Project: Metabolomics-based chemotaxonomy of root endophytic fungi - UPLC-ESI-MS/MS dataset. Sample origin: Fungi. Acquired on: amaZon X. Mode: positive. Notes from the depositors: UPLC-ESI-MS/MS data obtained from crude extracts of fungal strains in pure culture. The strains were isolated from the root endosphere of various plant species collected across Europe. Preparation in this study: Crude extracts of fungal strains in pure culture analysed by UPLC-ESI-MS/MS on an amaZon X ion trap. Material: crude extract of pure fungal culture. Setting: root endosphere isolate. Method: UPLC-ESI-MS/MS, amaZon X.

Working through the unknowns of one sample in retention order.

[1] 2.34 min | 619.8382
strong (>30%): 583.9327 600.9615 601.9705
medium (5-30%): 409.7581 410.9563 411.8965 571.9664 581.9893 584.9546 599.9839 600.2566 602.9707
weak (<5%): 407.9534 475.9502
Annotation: Likely inorganic or metal-containing ion.

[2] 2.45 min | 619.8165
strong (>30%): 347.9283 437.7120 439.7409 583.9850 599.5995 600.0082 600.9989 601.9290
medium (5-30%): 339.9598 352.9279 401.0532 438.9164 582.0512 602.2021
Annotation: Likely inorganic or metal-containing ion.

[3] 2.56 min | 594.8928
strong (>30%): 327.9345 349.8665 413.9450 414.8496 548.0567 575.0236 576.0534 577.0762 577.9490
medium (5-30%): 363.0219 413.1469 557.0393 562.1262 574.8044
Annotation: Likely inorganic or metal-containing ion.
